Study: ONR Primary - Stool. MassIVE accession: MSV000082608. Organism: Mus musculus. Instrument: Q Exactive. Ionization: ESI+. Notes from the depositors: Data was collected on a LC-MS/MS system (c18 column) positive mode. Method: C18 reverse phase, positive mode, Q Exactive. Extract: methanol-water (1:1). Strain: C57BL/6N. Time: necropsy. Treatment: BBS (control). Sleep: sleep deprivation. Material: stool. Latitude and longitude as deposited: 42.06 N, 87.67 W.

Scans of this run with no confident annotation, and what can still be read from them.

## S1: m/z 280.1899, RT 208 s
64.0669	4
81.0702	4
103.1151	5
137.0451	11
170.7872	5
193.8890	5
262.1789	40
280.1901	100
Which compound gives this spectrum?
Best ion formula, uncertain: C16H26NO3+.
Peaks:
- 81.0702 C6H9+
- 262.1789 C16H24NO2+
- 280.1901 C16H26NO3+ precursor
Ranked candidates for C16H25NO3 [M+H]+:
- CC1CC(O)C2(CCCN3CCCC32)C2CC(=O)OC12 0.11
- CC1CC(O)C23CCCN4CCCC42C(=O)CC3C1O 0.05
- CC1CC2(O)C(=O)CC(C1O)C21CCCN2CCCC21 0.05
- other 0.79

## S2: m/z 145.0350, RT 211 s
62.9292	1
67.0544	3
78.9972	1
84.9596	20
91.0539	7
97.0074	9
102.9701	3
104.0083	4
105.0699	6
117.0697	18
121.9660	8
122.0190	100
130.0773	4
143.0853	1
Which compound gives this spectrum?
No annotation.

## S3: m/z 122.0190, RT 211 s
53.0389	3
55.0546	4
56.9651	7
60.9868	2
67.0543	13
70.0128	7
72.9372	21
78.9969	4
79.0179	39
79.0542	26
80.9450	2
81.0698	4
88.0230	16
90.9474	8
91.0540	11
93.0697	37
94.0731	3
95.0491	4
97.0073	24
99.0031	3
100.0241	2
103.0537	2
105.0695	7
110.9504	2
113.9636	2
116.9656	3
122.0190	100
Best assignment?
Unknown.

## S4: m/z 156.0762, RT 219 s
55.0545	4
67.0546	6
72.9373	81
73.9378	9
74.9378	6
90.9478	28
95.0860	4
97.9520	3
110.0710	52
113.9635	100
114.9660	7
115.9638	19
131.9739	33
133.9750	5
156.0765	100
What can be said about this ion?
The ion is C6H10N3O2+. Some main peaks are unassigned, so the spectrum may be mixed.

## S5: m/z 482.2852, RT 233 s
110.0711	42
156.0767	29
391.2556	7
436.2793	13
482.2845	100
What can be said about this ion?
Ion C24H40N3O7+, likely [M+H]+ of C24H39N3O7; structure open. Class: Carboxylic acids and derivatives.
Peaks:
- 110.0711 C5H8N3+
- 156.0767 C6H10N3O2+
- 436.2793 C23H38N3O5+
- 482.2845 C24H40N3O7+ precursor

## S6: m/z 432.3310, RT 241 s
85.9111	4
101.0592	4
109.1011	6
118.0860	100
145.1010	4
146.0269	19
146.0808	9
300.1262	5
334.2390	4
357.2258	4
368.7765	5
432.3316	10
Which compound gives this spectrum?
Formula candidates: C23H46NO6+ (57% of fragment height). Small ions: 146.0808 C6H12NO3+, 118.0860 C5H12NO2+, 109.1011 C8H13+.

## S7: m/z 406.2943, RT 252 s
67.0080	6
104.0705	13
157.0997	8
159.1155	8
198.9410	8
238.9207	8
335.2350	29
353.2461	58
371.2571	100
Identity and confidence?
[M+NH4]+ of C24H36O4; best candidate, uncertain: 3,12-Diketocholanic acid, CC(CCC(=O)O)C1CCC2C3CCC4CC(=O)CCC4(C)C3CC(=O)C12C. Class: Steroids and steroid derivatives.
Peaks:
- 335.2350 C24H31O+
- 353.2461 C24H33O2+
- 371.2571 C24H35O3+
Ranked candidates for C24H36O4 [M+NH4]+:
- 3,12-Diketocholanic acid, CC(CCC(=O)O)C1CCC2C3CCC4CC(=O)CCC4(C)C3CC(=O)C12C 0.56
- 3beta-Hydroxy-19-oxochol-5-en-24-oic Acid, CC(CCC(=O)O)C1CCC2C3CC=C4CC(O)CCC4(C=O)C3CCC12C 0.04
- CC(CCC(=O)O)C1CC(=O)C2=C3CCC4CC(O)CCC4(C)C3CCC21C 0.04
- other 0.36

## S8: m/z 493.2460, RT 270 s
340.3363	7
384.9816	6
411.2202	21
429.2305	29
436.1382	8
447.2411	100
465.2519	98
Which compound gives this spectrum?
Formula candidates: C23H41O9S+ (79% of fragment height); C32H33N2O3+ (79% of fragment height). Neutral losses: CO to 465.2519, CH2O2 to 447.2411, CH2O2 + H2O to 429.2305.

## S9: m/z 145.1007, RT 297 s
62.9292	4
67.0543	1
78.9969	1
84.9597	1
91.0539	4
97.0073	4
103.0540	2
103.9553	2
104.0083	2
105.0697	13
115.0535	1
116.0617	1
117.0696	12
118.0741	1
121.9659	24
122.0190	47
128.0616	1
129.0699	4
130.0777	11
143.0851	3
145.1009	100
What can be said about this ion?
The ion is C11H13+. A better scan would help confirm this.

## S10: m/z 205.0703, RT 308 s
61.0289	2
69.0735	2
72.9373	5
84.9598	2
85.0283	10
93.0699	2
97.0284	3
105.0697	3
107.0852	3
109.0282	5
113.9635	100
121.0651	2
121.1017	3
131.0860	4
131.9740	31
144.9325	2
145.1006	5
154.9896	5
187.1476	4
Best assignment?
Best ion formula, uncertain: C8H13O6+. This spectrum alone may not be enough to confirm it. Some main peaks are unassigned, so the spectrum may be mixed.

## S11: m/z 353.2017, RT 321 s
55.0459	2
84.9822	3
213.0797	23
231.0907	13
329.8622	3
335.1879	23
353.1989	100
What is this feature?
Reads as metal adduct ion.

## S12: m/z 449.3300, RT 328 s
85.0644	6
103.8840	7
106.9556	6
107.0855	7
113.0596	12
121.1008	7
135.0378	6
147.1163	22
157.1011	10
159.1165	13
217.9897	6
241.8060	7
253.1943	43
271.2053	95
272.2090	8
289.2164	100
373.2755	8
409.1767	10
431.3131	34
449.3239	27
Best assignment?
Small ions: 159.1165 C12H15+, 157.1011 C12H13+, 147.1163 C11H15+, 121.1008 C9H13+, 113.0596 C6H9O2+, 107.0855 C8H11+, 85.0644 C5H9O+.

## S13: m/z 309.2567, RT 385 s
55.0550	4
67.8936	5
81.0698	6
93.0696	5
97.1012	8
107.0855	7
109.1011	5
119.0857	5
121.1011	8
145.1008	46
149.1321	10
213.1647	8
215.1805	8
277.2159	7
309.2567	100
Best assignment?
The ion is C23H33+. A better scan would help confirm this.
Peaks:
- 55.0550 C4H7+
- 81.0698 C6H9+
- 93.0696 C7H9+
- 97.1012 C7H13+
- 107.0855 C8H11+
- 109.1011 C8H13+
- 119.0857 C9H11+
- 121.1011 C9H13+
- 145.1008 C11H13+
- 149.1321 C11H17+
- 309.2567 C23H33+ precursor

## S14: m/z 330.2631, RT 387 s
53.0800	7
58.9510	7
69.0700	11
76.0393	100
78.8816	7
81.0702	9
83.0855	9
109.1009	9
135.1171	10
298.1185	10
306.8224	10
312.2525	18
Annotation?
Ion C18H36NO4+, likely [M+H]+ of C18H35NO4; structure open. Class: Carboxylic acids and derivatives.
Peaks:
- 69.0700 C5H9+
- 76.0393 C2H6NO2+
- 81.0702 C6H9+
- 83.0855 C6H11+
- 109.1009 C8H13+
- 135.1171 C10H15+
- 312.2525 C18H34NO3+
Ranked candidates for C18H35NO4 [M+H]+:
- 3-hydroxyhexadecanoyl glycine, CCCCCCCCCCCCCC(O)CC(=O)NCC(=O)O 0.22
- O=C(O)CNC(=O)CCCCCCCCCCCCCCCO (in silico) 0.07
- other 0.71

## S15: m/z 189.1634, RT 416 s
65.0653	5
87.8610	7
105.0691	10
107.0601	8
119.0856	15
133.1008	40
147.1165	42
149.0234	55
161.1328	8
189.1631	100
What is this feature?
The ion is C14H21+.
Peaks:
- 105.0691 C8H9+
- 119.0856 C9H11+
- 133.1008 C10H13+
- 147.1165 C11H15+
- 161.1328 C12H17+
- 189.1631 C14H21+ precursor
Ranked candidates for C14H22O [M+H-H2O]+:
- C=C(C)C1CCC2(C)CCC(O)C=C2C1 0.08
- CC1=CC2(C=CC(C)O2)C(C(C)C)CC1 0.03
- 7,7-dimethyl-6-methylidenetricyclo[6.2.1.01,5]undecan-3-ol, C=C1C2CC(O)CC23CCC(C3)C1(C)C 0.03
- other 0.86

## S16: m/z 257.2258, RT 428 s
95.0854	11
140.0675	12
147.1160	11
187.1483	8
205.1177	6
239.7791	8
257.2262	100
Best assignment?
The ion is C19H29+. A better scan would help confirm this.
Peaks:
- 95.0854 C7H11+
- 147.1160 C11H15+
- 187.1483 C14H19+
- 257.2262 C19H29+ precursor
Ranked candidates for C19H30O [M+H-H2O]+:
- Androstenol, CC12C=CCC1C1CCC3CC(O)CCC3(C)C1CC2 0.14
- other 0.86
